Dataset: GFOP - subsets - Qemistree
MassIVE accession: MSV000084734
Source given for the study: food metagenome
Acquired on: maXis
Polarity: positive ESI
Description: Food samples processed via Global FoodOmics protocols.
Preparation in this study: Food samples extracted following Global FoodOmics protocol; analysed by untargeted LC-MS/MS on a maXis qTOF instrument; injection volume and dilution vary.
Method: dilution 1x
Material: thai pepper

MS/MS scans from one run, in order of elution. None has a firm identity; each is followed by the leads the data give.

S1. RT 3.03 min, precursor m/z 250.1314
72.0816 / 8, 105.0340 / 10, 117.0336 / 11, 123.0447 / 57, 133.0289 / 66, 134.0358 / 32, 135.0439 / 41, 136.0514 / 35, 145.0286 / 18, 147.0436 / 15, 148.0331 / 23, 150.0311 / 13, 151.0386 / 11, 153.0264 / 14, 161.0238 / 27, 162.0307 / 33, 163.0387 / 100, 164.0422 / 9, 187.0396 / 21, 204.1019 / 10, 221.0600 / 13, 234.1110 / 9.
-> Small ions: 72.0816 C4H10N+. Formula: undetermined. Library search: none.

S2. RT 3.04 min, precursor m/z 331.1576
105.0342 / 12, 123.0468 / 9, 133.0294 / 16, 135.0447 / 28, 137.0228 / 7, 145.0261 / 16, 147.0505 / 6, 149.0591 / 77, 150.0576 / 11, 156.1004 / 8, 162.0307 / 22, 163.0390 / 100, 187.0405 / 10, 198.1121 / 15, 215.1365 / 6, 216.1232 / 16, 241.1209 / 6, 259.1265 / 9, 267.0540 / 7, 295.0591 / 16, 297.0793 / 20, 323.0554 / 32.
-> Formula: undetermined. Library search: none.

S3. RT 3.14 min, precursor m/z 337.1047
119.0496 / 16 <C8H7O+>, 145.0269 / 11, 147.0440 / 100 <C9H7O2+ (C11H10O3 lost)>, 148.0475 / 6, 149.0585 / 3, 163.0384 / 11 <C9H7O3+ (C11H10O2 lost)>, 177.0554 / 15 <C10H9O3+ (C10H8O2 lost)>, 337.1049 / 9 <C20H17O5+ (precursor)>.
-> Ion formula probably C20H17O5+. Estimated probability 0.78.

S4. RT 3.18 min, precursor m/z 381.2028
103.0538 / 2, 117.0338 / 3, 119.0479 / 3, 127.1191 / 4, 128.1062 / 7, 131.0483 / 39, 132.0532 / 4, 135.0455 / 11, 145.0278 / 8 <C9H5O2+>, 147.0446 / 18 <C9H7O2+>, 148.0461 / 2, 163.0396 / 100 <C9H7O3+>, 164.0425 / 10, 202.1423 / 12, 219.1702 / 5 <C10H23N2O3+ (C9H6O3 lost)>, 234.1117 / 9 <C13H16NO3+ (C6H13NO3 lost)>, 289.1539 / 8 <C16H21N2O3+ (C3H8O3 lost)>, 297.1618 / 8, 381.2043 / 8 <C19H29N2O6+ (precursor)>.
-> Likely formula C19H28N2O6 ([M+H]+, ion C19H29N2O6+). A better scan would help confirm this. Estimated probability 0.90.
Ranked candidates for C19H28N2O6 [M+H]+: 15% O=C(C=Cc1ccccc1)NCCCCNCC(=O)C(O)C(O)C(O)CO (in silico); 85% something else

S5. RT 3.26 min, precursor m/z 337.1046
118.0873 / 4, 119.0488 / 11 <C8H7O+>, 124.1141 / 3, 147.0441 / 100 <C9H7O2+ (C9H11NaO3 lost)>, 148.0471 / 11, 163.0397 / 6 <C9H7O3+ (C9H11NaO2 lost)>, 165.0561 / 5, 177.0506 / 4, 337.1032 / 11 <C18H18NaO5+ (precursor)>.
-> Likely Diethylene glycol dibenzoate, O=C(OCCOCCOC(=O)c1ccccc1)c1ccccc1 (C18H18O5, [M+Na]+). This ion alone may not settle the call. Estimated probability 0.76.

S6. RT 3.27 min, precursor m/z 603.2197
98.0603 / 8 <C5H8NO+>, 115.0865 / 26 <C5H11N2O+>, 163.0390 / 9 <C9H7O3+>, 173.1282 / 11 <C8H17N2O2+>, 201.1252 / 8, 234.1120 / 14 <C13H16NO3+>, 250.1314 / 26 <C13H18N2O3+•>, 251.1366 / 12, 295.0592 / 21 <C17H11O5+>, 297.0754 / 33 <C17H13O5+>, 298.0788 / 4, 323.0546 / 100 <C18H11O6+>, 324.0571 / 25, 330.1676 / 10 <C16H26O7+•>, 337.0341 / 5, 338.0399 / 7, 411.1551 / 33 <C22H23N2O6+ (C7H12O6 lost)>, 412.1576 / 9, 429.1671 / 5 <C22H25N2O7+ (C7H10O5 lost)>, 585.2120 / 10, 586.1956 / 6 <C29H32NO12+ (NH3 lost)>, 603.2189 / 35 <C29H35N2O12+ (precursor)>.
-> Ion formula probably C29H35N2O12+. Estimated probability 0.70.

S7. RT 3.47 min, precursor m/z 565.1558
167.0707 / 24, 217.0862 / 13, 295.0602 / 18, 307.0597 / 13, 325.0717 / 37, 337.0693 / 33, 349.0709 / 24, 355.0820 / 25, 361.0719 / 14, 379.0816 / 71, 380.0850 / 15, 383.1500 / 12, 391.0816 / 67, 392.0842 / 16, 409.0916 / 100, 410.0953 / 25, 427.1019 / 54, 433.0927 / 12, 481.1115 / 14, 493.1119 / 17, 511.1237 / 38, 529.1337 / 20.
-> Ion formula C26H29O14+; adduct and structure open.

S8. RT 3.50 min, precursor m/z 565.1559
167.0708 / 65 <C9H11O3+>, 217.0861 / 23 <C13H13O3+>, 231.1013 / 21 <C14H15O3+>, 295.0582 / 20, 307.0604 / 18 <C18H11O5+>, 325.0705 / 43 <C18H13O6+>, 337.0721 / 45 <C19H13O6+>, 349.0715 / 20, 355.0829 / 23 <C19H15O7+>, 361.0723 / 21, 379.0840 / 65, 380.0834 / 19, 383.1482 / 16 <C22H23O6+ (C4H6O8 lost)>, 391.0801 / 61, 409.0934 / 100, 410.0923 / 18, 427.1038 / 49 <C22H19O9+ (C4H10O5 lost)>, 433.0939 / 18 <C24H17O8+ (C2H12O6 lost)>, 475.1038 / 15 <C26H19O9+ (H10O5 lost)>, 481.1127 / 20 <C25H21O10+ (CH8O4 lost)>, 511.1248 / 35 <C26H23O11+ (3 H2O lost)>, 529.1331 / 17 <C26H25O12+ (2 H2O lost)>.
-> Ion formula C26H29O14+; adduct and structure open. Class: Flavonoids. Estimated probability 1.00.

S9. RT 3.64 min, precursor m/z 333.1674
86.0982 / 9, 105.0335 / 13 <C7H5O+>, 134.0607 / 6 <C8H8NO+ (C7H13N5O2 lost)>, 144.1017 / 9 <C7H14NO2+ (C8H7N5O lost)>, 149.0607 / 55 <C9H9O2+ (C6H12N6O lost)>, 163.0420 / 8, 164.0709 / 15 <C9H10NO2+ (C6H11N5O lost)>, 179.0775 / 6, 188.0725 / 7, 202.0985 / 9 <C11H12N3O+ (C4H9N3O2 lost)>, 242.0886 / 7, 245.0922 / 36 <C13H13N2O3+ (C2H8N4 lost)>, 246.0980 / 7, 257.1061 / 7, 259.1181 / 50 <C13H15N4O2+ (C2H6N2O lost)>, 260.1216 / 15, 284.1125 / 14, 291.1440 / 100, 292.1471 / 18, 302.1251 / 34 <C14H16N5O3+ (CH5N lost)>, 303.1252 / 11, 333.1631 / 19.
-> Ion formula probably C15H21N6O3+. Estimated probability 0.71.

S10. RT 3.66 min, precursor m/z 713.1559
85.0286 / 2, 127.0401 / 7 <C6H7O3+>, 145.0476 / 3, 159.0305 / 5, 303.0500 / 100 <C15H11O7+>, 304.0549 / 20, 305.0559 / 3, 465.1011 / 28, 466.1049 / 7.
-> Tentatively O=C(O)CC(=O)OCC1OC(Oc2c(-c3ccc(OC4OC(CO)C(O)C(O)C4O)c(O)c3)oc3cc(O)cc(O)c3c2=O)C(O)C(O)C1O or a related isomer (C30H32O20, [M+H]+). Class: Flavonoids. Estimated probability 0.53.
Ranked candidates for C30H32O20 [M+H]+: 13% O=C(O)CC(=O)OCC1OC(Oc2c(-c3ccc(OC4OC(CO)C(O)C(O)C4O)c(O)c3)oc3cc(O)cc(O)c3c2=O)C(O)C(O)C1O; 87% something else

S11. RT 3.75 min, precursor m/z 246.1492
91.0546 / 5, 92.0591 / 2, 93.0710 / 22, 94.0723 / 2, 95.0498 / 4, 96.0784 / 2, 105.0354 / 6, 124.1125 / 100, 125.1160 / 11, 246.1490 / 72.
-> Ranked ion formulas (unconfirmed): C15H20NO2+ (47% of fragment height). The first would be C15H19NO2 as [M+H]+. Under C15H20NO2+: assigned ions: 124.1125 C8H14N+, 95.0498 C6H7O+, 93.0710 C7H9+, 91.0546 C7H7+. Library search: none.

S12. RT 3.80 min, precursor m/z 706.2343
84.0819 / 33 <C5H10N+>, 85.0850 / 2, 133.0504 / 1, 144.1024 / 20 <C7H14NO2+>, 145.1039 / 2, 270.1351 / 4 <C13H20NO5+>, 287.0552 / 71 <C15H11O6+>, 288.0578 / 13, 288.1439 / 17 <C13H22NO6+>, 289.0614 / 1, 289.1490 / 2, 303.0495 / 3, 323.0626 / 2, 373.1399 / 2, 402.1780 / 6 <C18H28NO9+>, 420.1883 / 39 <C18H30NO10+>, 421.1906 / 7, 574.1980 / 4, 575.2012 / 3, 706.2347 / 100 <C33H40NO16+ (precursor)>.
-> Likely formula C33H39NO16 ([M+H]+, ion C33H40NO16+). Class: Flavonoids. Estimated probability 0.85.

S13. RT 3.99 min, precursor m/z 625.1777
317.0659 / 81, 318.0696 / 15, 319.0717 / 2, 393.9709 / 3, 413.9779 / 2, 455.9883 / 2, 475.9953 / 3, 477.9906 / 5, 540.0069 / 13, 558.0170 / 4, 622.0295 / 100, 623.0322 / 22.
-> Ion formula C28H33O16+; adduct and structure open. Some main peaks are unassigned, so the spectrum may be mixed.

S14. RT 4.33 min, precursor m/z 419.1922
85.0291 / 38 <C4H5O2+>, 87.0079 / 28 <C3H3O3+>, 93.0715 / 17, 97.0291 / 35 <C5H5O2+>, 99.0438 / 14 <C5H7O2+>, 105.0188 / 37 <C3H5O4+>, 107.0859 / 25 <C8H11+>, 109.0289 / 30 <C6H5O2+>, 109.0649 / 19 <C7H9O+>, 109.1016 / 12 <C8H13+>, 119.0846 / 16, 127.0389 / 100 <C6H7O3+>, 129.0175 / 12 <C5H5O4+>, 135.1168 / 36 <C10H15+>, 145.0498 / 54 <C6H9O4+>, 145.1015 / 12 <C11H13+>, 147.0804 / 18 <C10H11O+>, 153.1275 / 61 <C10H17O+>, 159.0288 / 41 <C6H7O5+>, 165.1267 / 12, 173.0963 / 15 <C12H13O+>, 231.0515 / 26.
-> Likely formula C19H30O10 ([M+H]+, ion C19H31O10+). Estimated probability 0.73.
Ranked candidates for C19H30O10 [M+H]+: 13% CC(C)C1=CC(OC2OC(COC(=O)CC(=O)O)C(O)C(O)C2O)C(C)(O)CC1; 5% CC(C)C1=C(OC2OC(COC(=O)CC(=O)O)C(O)C(O)C2O)CC(C)(O)CC1; 82% something else

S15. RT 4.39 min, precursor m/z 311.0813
92.0504 / 22 <C6H6N+>, 93.0545 / 2, 108.0451 / 40 <C6H6NO+>, 109.0484 / 3, 110.0592 / 3, 120.0555 / 3, 125.0593 / 3, 127.0518 / 4, 141.0549 / 4, 154.0613 / 11 <C6H8N3O2+ (C6H7NO2S lost)>, 155.0693 / 10 <C6H9N3O2+•>, 156.0115 / 40 <C6H6NO2S+ (C6H9N3O2 lost)>, 156.0769 / 100 <C6H10N3O2+ (C6H5NO2S lost)>, 157.0155 / 2, 157.0789 / 7, 173.0588 / 9, 218.0237 / 7 <C6H8N3O4S+ (C6H7N lost)>, 230.0804 / 4, 245.1035 / 14 <C12H13N4O2+ (H2O2S lost)>, 311.0815 / 17 <C12H15N4O4S+ (precursor)>.
-> Likely Sulfadimethoxine, COc1cc(NS(=O)(=O)c2ccc(N)cc2)nc(OC)n1 (C12H14N4O4S, [M+H]+). Class: Benzene and substituted derivatives. Estimated probability 0.79.
Ranked candidates for C12H14N4O4S [M+H]+: 79% Sulfadimethoxine, COc1cc(NS(=O)(=O)c2ccc(N)cc2)nc(OC)n1; 9% sulphamoprine, COc1cc(OC)nc(NS(=O)(=O)c2ccc(N)cc2)n1; 5% Sulfadoxine, COc1ncnc(NS(=O)(=O)c2ccc(N)cc2)c1OC; 7% something else
